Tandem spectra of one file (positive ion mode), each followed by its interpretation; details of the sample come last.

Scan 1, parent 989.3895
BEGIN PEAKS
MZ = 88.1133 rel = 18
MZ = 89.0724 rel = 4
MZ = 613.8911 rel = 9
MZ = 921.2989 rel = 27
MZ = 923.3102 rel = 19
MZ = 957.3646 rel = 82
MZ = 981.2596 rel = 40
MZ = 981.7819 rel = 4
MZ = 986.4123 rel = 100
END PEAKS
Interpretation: Precursor loses CH4O to 957.3646. Small ions: 88.1133 C5H14N+. Elutes at 10.4 min.

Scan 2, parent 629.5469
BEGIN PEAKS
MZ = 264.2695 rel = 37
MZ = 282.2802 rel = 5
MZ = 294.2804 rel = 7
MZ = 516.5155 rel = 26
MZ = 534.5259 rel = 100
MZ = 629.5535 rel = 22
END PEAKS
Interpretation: Ranked ion formulas (unconfirmed): C36H73N2O6+ 0.50. Elutes at 8.5 min.

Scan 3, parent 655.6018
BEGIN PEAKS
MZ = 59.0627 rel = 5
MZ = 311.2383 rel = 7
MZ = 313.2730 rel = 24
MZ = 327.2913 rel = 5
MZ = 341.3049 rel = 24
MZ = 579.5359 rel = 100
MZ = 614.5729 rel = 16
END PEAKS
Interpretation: Best ion formula, uncertain: C39H79N2O5+. This ion alone may not settle the call. Confidence 0.55. Elutes at 8.4 min.
Assigned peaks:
m/z 311.2383 C22H31O+
m/z 313.2730 C19H37O3+
m/z 327.2913 C20H39O3+
m/z 341.3049 C21H41O3+
m/z 579.5359 C37H71O4+ (C2H8N2O lost)
m/z 614.5729 C37H76NO5+ (C2H3N lost)

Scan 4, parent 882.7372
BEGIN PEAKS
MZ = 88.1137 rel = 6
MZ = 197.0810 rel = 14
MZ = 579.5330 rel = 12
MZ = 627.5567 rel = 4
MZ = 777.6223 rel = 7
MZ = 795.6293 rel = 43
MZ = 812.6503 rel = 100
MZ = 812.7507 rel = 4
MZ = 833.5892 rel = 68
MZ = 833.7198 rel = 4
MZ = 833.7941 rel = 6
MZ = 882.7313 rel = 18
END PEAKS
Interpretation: The ion is C59H96NO4+. A better scan would help confirm this. Elutes at 9.5 min.

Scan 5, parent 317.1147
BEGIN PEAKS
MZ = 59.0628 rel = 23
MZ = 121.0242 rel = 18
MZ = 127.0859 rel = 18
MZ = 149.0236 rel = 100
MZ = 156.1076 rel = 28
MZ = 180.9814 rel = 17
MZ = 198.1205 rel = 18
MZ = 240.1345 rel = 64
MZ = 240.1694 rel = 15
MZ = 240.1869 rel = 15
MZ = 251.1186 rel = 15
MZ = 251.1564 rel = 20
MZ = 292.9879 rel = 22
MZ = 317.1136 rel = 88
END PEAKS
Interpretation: Best ion formula, uncertain: C16H22KO4+. This ion alone may not settle the call. Elutes at 7.8 min.

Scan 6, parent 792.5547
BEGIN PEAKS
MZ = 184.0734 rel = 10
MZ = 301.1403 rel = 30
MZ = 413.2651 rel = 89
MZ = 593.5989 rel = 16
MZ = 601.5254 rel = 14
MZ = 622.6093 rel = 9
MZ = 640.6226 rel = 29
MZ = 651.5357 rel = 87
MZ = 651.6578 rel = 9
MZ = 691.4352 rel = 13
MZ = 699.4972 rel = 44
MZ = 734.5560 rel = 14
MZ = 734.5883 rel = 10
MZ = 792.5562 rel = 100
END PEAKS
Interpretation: Best ion formula, uncertain: C45H79NO8P+. Confidence 0.75. Elutes at 8.2 min.
Assigned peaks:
m/z 184.0734 C5H15NO4P+
m/z 301.1403 C11H26O7P+
m/z 413.2651 C19H42O7P+
m/z 622.6093 C44H78O+•
m/z 651.5357 C43H71O4+
m/z 691.4352 C39H64O8P+
m/z 699.4972 C39H72O8P+ (C6H7N lost)
m/z 792.5562 precursor

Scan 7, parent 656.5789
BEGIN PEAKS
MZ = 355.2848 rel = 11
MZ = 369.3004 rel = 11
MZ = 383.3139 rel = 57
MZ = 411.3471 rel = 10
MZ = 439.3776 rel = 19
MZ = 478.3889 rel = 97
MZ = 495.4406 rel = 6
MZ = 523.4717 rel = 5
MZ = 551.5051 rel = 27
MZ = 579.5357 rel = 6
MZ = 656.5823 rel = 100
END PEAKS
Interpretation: The ion is C39H78NO6+. Confidence 1.00. Elutes at 8.7 min.
Assigned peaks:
m/z 355.2848 C21H39O4+
m/z 369.3004 C22H41O4+
m/z 383.3139 C23H43O4+
m/z 411.3471 C25H47O4+
m/z 439.3776 C27H51O4+
m/z 495.4406 C31H59O4+
m/z 523.4717 C33H63O4+
m/z 551.5051 C35H67O4+
m/z 579.5357 C37H71O4+ (C2H7NO2 lost)
m/z 656.5823 precursor

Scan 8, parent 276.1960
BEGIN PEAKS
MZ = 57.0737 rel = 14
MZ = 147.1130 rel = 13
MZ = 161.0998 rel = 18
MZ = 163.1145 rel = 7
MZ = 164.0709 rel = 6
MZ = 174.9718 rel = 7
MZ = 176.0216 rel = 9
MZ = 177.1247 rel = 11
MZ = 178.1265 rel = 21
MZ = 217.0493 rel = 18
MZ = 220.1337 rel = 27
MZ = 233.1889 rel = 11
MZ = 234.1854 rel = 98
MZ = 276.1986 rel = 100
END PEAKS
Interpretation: Precursor loses C2H2O to 234.1854, C4H8 to 220.1337. Ranked ion formulas (unconfirmed): C17H26NO2+ 0.57. Top candidate: [M+H]+ of C17H25NO2. If C17H26NO2+: main product ions: 234.1854 C15H24NO+, 233.1889 C16H25O+, 220.1337 C13H18NO2+, 164.0709 C9H10NO2+. Elutes at 10.0 min.

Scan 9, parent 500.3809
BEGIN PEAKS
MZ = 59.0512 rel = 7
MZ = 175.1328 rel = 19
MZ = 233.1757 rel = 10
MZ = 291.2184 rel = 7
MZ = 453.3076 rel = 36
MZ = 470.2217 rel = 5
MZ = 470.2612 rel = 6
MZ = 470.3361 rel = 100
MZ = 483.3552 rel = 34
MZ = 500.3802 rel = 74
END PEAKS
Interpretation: Precursor loses NH3 to 483.3552. Elutes at 9.6 min.

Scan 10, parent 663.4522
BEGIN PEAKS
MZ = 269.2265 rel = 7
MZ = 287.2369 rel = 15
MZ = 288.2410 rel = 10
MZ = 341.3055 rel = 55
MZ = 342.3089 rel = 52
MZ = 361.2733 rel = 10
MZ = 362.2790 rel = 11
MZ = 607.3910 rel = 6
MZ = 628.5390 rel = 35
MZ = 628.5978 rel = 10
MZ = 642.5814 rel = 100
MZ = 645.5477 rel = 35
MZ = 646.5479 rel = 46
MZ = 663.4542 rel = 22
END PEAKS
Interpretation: Best ion formula, uncertain: C42H64O4P+. This spectrum alone may not be enough to confirm it. Some main peaks are unassigned, so the spectrum may be mixed. Elutes at 8.1 min.

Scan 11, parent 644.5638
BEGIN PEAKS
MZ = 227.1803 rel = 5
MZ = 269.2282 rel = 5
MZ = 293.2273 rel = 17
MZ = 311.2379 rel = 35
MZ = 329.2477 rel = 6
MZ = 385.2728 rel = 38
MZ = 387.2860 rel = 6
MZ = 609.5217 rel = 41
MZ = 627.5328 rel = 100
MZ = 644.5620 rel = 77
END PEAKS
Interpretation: Best ion formula, uncertain: C41H74NO4+. Elutes at 7.9 min.
Assigned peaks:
m/z 227.1803 C17H23+
m/z 269.2282 C20H29+
m/z 293.2273 C22H29+
m/z 311.2379 C22H31O+
m/z 329.2477 C22H33O2+
m/z 609.5217 C41H69O3+ (H2O + NH3 lost)
m/z 627.5328 C41H71O4+ (NH3 lost)
m/z 644.5620 precursor

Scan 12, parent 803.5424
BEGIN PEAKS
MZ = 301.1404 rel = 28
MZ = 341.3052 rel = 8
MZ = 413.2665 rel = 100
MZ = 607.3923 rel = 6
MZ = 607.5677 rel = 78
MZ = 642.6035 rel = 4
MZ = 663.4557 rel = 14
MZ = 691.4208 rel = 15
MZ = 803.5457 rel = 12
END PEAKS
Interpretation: Best ion formula, uncertain: C48H76NaO8+. Confidence 0.61. Elutes at 8.8 min.
Assigned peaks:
m/z 301.1404 C16H22NaO4+
m/z 341.3052 C21H41O3+
m/z 413.2665 C24H38NaO4+
m/z 691.4208 C40H60NaO8+
m/z 803.5457 precursor

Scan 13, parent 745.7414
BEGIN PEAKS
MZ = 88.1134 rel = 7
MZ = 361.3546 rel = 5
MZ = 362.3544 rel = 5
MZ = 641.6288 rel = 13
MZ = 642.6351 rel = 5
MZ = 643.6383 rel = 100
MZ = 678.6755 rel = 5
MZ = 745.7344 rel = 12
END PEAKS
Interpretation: Ranked ion formulas (unconfirmed): C50H97O3+ 0.76. Top candidate: [M+H]+ of C50H96O3. Elutes at 9.2 min.

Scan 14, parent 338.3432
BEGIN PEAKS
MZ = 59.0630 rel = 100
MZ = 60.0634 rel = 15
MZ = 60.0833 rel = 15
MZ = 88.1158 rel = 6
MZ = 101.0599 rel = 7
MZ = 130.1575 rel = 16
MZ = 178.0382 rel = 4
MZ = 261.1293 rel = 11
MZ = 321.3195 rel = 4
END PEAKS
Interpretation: Best ion formula, uncertain: C22H44NO+. This spectrum alone may not be enough to confirm it. Some main peaks are unassigned, so the spectrum may be mixed. Elutes at 8.5 min.

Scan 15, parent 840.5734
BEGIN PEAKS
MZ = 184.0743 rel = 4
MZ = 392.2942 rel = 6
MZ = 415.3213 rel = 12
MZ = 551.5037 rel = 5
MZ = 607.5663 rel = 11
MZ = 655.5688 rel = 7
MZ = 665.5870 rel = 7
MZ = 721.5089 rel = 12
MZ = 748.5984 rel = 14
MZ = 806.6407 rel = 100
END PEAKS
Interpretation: Best ion formula, uncertain: C46H83NO10P+. Some main peaks are unassigned, so the spectrum may be mixed. Elutes at 7.8 min.

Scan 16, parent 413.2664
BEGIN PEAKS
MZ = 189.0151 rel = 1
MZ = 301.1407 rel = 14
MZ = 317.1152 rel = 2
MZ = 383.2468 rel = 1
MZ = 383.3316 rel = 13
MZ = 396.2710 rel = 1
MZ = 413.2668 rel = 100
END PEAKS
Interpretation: [M+Na]+ of C24H38O4; a weak lead is Dioctyl Phthalate, CCCCCCCCOC(=O)c1ccccc1C(=O)OCCCCCCCC or something close to it. Elutes at 8.9 min.

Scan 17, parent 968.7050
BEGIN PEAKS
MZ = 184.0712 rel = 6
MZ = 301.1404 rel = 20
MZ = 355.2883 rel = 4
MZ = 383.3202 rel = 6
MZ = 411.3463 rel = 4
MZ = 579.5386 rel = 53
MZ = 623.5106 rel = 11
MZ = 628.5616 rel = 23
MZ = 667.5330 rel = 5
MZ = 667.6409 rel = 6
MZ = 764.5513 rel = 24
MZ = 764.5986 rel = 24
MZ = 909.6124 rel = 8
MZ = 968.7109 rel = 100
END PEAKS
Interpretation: Likely the lipid PC 50:9 (C58H98NO8P, [M+H]+). A better scan would help confirm this. Confidence 0.73. Elutes at 8.3 min.
Assigned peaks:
m/z 301.1404 C11H26O7P+
m/z 383.3202 C26H41NO+•
m/z 411.3463 C25H47O4+
m/z 667.6409 C46H83O2+
m/z 764.5986 C45H83NO6P+
m/z 968.7109 precursor

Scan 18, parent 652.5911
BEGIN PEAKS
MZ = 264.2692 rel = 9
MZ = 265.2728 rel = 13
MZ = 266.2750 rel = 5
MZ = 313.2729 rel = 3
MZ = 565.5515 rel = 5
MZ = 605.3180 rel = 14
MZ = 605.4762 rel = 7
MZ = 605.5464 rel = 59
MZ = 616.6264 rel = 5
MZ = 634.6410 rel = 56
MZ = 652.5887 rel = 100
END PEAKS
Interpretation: Reads as inorganic or metal-containing ion. A better scan would help confirm this. Confidence 0.62. Elutes at 8.8 min.

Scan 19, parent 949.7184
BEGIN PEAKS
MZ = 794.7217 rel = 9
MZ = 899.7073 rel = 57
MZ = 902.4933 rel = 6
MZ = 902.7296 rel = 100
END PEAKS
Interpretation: Best ion formula, uncertain: C61H98NaO6+. This ion alone may not settle the call. Elutes at 10.1 min.

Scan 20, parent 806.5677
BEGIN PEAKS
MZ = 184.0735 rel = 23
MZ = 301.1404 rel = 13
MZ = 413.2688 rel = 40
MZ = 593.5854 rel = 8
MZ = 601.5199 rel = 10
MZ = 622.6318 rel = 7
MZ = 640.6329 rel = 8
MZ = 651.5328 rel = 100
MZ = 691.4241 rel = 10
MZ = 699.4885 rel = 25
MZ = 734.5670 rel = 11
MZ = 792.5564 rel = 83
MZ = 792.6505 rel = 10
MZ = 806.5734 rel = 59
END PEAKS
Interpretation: Best ion formula, uncertain: C46H81NO8P+. Confidence 0.59. Elutes at 8.2 min.
Assigned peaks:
m/z 184.0735 C5H15NO4P+
m/z 301.1404 C11H26O7P+
m/z 593.5854 C39H77O3+
m/z 601.5199 C39H69O4+
m/z 622.6318 C44H80N+
m/z 792.5564 C45H79NO8P+ (CH2 lost)
m/z 806.5734 precursor

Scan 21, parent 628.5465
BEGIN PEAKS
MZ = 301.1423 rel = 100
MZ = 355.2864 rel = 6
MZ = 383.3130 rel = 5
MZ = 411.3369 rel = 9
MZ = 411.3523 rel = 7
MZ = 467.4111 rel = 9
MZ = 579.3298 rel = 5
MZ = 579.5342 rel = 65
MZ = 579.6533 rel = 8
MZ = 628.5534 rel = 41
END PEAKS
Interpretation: The ion is C37H74NO6+. Elutes at 8.2 min.

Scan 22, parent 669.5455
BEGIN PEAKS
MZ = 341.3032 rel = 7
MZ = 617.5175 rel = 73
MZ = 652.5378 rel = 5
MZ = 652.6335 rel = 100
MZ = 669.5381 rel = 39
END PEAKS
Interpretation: Best ion formula, uncertain: C43H73O5+. Elutes at 8.0 min.

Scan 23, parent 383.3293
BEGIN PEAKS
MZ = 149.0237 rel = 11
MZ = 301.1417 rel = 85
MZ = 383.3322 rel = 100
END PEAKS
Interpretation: Best ion formula, uncertain: C27H43O+. Possibly formed in the source. Elutes at 10.8 min.

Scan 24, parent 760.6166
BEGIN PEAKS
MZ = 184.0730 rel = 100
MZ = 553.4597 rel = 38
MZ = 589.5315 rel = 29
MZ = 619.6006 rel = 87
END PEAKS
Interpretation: Best ion formula, uncertain: C43H87NO7P+. A better scan would help confirm this. Confidence 0.64. Elutes at 8.2 min.
Assigned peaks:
m/z 184.0730 C5H15NO4P+
m/z 553.4597 C30H66O6P+
m/z 589.5315 C35H74O4P+
m/z 619.6006 C41H79O3+

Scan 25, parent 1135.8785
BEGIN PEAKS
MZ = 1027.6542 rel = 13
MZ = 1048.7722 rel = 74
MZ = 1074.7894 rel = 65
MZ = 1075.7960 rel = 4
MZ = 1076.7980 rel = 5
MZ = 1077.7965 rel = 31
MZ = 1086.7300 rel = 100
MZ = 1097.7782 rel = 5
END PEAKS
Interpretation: Best ion formula, uncertain: C69H120N2O8P+. Some main peaks are unassigned, so the spectrum may be mixed. Elutes at 8.7 min.

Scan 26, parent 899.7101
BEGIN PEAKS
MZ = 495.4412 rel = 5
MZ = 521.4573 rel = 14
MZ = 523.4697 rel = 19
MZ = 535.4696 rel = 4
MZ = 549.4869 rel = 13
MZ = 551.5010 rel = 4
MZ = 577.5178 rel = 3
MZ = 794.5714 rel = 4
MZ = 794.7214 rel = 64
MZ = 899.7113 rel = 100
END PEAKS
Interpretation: Best ion formula, uncertain: C57H96NaO6+. Elutes at 10.1 min.
Assigned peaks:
m/z 794.7214 C53H94O4+•
m/z 899.7113 precursor

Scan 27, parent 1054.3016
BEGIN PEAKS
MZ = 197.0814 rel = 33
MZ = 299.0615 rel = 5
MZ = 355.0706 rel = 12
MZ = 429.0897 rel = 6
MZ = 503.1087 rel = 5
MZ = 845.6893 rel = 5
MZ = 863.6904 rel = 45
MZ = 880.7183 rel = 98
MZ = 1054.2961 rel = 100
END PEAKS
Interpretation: Reads as siloxane background ion. A better scan would help confirm this. Confidence 0.93. Elutes at 9.9 min.

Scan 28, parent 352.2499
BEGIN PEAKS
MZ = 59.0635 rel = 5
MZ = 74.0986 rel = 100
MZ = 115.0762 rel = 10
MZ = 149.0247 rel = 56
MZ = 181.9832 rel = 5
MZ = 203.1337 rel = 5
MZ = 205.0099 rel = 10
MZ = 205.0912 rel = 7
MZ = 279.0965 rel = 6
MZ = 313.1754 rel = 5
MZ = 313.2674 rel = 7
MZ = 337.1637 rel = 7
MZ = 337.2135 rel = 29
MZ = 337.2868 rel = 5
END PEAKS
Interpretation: Best ion formula, uncertain: C20H34NO4+. This spectrum alone may not be enough to confirm it. Elutes at 8.0 min.

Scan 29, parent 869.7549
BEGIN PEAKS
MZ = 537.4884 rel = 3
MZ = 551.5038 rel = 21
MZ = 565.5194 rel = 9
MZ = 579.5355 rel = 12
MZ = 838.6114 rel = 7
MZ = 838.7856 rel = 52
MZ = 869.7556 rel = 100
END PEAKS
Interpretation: The ion is C54H102NaO6+. This ion alone may not settle the call. Elutes at 10.7 min.

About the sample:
Organism or sample type: Mus musculus
Sample: time: 1 year old; sex: female; genotype: ABCA1/ABCG1 double knockout, macrophage specific (LysM Cre); method: QTOF positive mode; material: retinal tissue
Study: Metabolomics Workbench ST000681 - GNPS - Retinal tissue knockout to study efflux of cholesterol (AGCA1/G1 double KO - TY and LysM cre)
